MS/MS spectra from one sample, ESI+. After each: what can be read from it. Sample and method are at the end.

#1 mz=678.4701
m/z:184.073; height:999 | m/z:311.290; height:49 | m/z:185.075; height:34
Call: Ion formula probably C35H69NO9P+. Confidence 0.89. Elutes at 8.1 min.
Assigned peaks: 184.073 C5H15NO4P+

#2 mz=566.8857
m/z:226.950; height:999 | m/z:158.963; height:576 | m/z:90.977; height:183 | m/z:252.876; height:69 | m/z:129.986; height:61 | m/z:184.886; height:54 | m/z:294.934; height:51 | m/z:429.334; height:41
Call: Likely inorganic or metal-containing ion. Confidence 0.80. Elutes at 9.4 min.

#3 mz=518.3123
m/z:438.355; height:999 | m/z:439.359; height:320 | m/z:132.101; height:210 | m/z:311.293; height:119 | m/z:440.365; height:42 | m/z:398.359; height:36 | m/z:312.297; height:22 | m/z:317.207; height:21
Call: Ion C24H49NNaO7S+, likely [M+Na]+ of C24H49NO7S; structure open. Confidence 0.89. Elutes at 7.6 min.
Assigned peaks: 132.101 C6H14NO2+ | 311.293 C20H39O2+ | 438.355 C24H49NNaO4+ (SO3 lost)
Possible structures for C24H49NO7S [M+Na]+ (probability): CCCCCCCCCCCCCCCCCC(=O)OCCN(CCO)CCOS(=O)(=O)O (in silico), p=0.21 | something else, p=0.79

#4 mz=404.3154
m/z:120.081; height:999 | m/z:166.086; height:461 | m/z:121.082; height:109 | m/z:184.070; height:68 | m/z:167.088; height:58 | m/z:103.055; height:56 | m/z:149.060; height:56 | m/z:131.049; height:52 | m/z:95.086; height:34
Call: Likely Phe-C16:0, CCCCCCCCCCCCCCCC(=O)NC(Cc1ccccc1)C(=O)O or a close isomer (C25H41NO3, [M+H]+). Confidence 0.82. Elutes at 8.3 min.
Assigned peaks: 103.055 C8H7+ | 120.081 C8H10N+ | 131.049 C9H7O+ | 149.060 C9H9O2+ | 166.086 C9H12NO2+
Possible structures for C25H41NO3 [M+H]+ (probability): Phe-C16:0, CCCCCCCCCCCCCCCC(=O)NC(Cc1ccccc1)C(=O)O, p=0.82 | something else, p=0.18

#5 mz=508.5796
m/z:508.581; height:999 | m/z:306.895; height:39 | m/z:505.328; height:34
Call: Ion formula probably C35H74N+. This scan alone may not settle the call. Elutes at 9.1 min.

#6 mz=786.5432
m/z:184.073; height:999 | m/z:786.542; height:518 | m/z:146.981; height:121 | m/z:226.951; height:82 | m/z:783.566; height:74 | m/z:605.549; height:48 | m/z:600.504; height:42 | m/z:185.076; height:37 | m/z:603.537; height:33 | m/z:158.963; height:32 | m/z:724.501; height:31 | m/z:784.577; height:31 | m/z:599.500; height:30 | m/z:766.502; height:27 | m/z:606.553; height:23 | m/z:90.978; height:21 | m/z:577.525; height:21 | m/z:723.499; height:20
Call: Tentatively the lipid PC 38:7 (C46H78NO8P, [M+H-H2O]+). Another ion of the same compound would help confirm this. Confidence 0.53. Elutes at 9.6 min.
Assigned peaks: 184.073 C5H15NO4P+ | 605.549 C39H73O4+ | 786.542 precursor

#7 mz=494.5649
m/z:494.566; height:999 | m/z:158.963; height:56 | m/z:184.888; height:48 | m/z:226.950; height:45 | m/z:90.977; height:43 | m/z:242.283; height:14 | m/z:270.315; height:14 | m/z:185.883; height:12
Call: Ion formula probably C34H72N+. This scan alone may not settle the call. Elutes at 9.7 min.

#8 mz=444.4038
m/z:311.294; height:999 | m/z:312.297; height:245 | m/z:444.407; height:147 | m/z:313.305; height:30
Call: Ion formula probably C26H54NO4+. Confidence 0.68. Elutes at 7.9 min.
Assigned peaks: 311.294 C20H39O2+ | 444.407 precursor
Possible structures for C26H54NO4 [M]+ (probability): CCCCCCCCCCCCCCCCCC(=O)OCC[N+](C)(C)CCOCCO (in silico), p=0.11 | something else, p=0.89

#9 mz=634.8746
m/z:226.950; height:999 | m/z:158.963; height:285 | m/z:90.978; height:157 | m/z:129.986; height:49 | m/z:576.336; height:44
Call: Likely inorganic or metal-containing ion. Confidence 0.80. Elutes at 9.4 min.

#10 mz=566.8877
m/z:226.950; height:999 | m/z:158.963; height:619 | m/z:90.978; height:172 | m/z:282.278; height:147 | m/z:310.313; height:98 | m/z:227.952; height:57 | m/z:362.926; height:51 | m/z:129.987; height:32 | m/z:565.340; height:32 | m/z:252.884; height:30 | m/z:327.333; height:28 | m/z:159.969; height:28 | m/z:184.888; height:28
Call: Likely inorganic or metal-containing ion. Confidence 0.80. Elutes at 9.9 min.

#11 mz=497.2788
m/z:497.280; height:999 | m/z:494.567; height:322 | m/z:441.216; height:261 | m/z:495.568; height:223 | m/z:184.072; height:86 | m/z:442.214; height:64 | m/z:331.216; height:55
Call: Ion formula probably C24H41N4O5S+. This scan alone may not settle the call. Elutes at 7.9 min.

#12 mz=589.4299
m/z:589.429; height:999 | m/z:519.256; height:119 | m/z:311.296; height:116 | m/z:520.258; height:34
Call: Ion formula probably C32H61O9+. This scan alone may not settle the call. Elutes at 7.9 min.

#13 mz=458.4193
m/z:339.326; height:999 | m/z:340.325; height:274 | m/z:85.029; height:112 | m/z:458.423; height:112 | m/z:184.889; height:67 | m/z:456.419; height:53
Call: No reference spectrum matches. Candidate ion formulas, none certain: C27H56NO4+ 0.51. Under C27H56NO4+: fragment formulas: 339.326 C22H43O2+, 85.029 C4H5O2+. Elutes at 8.1 min.

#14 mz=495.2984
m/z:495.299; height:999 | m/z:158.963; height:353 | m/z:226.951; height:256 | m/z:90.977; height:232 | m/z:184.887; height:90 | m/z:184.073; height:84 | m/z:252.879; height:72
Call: The ion is C29H45NaO3P+. Another ion of the same compound would help confirm this. Elutes at 9.2 min.

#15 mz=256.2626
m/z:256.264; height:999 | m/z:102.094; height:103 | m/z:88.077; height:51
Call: Ion formula probably C16H34NO+. This scan alone may not settle the call. Elutes at 7.7 min.

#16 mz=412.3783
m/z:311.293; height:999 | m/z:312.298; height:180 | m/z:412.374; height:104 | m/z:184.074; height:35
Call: Ion formula probably C25H50NO3+. Confidence 0.74. Elutes at 7.8 min.
Assigned peaks: 311.293 C20H39O2+ | 412.374 precursor
Possible structures for C25H50NO3 [M]+ (probability): 2-(4-methylmorpholin-4-ium-4-yl)ethyl octadecanoate, CCCCCCCCCCCCCCCCCC(=O)OCC[N+]1(C)CCOCC1, p=0.24 | something else, p=0.76

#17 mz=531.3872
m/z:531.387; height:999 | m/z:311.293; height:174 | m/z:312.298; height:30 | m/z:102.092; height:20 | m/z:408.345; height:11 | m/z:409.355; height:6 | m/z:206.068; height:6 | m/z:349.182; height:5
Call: Ion C27H56NaO8+, likely [M+Na]+ of C27H56O8; structure open. Another ion of the same compound would help confirm this. Confidence 0.70. Elutes at 7.6 min.
Assigned peaks: 311.293 C20H39O2+ | 531.387 precursor

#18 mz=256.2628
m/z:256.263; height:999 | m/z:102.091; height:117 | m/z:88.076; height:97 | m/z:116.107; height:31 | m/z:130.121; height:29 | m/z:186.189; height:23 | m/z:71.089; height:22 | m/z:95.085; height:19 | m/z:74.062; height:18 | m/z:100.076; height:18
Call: Likely Palmitamide, CCCCCCCCCCCCCCCC(N)=O or a close isomer (C16H33NO, [M+H]+). Confidence 0.75. Elutes at 7.7 min.
Assigned peaks: 88.076 C4H10NO+ | 95.085 C7H11+ | 100.076 C5H10NO+ | 102.091 C5H12NO+ | 116.107 C6H14NO+ | 256.263 precursor
Possible structures for C16H33NO [M+H]+ (probability): Palmitamide, CCCCCCCCCCCCCCCC(N)=O, p=0.75 | something else, p=0.25

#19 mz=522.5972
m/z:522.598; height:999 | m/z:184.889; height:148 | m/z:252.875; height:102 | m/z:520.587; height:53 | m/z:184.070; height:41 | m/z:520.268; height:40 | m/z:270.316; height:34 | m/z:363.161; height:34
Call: The ion is C36H76N+. This scan alone may not settle the call. Elutes at 8.9 min.

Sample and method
Sample origin: Mus musculus
Instrument: impact
Preparation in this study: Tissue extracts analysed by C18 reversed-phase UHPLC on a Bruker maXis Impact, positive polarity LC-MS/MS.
This injection: method: C18 RP-UHPLC positive maXis Impact; material: cervix; treatment: GBS colonization
MassIVE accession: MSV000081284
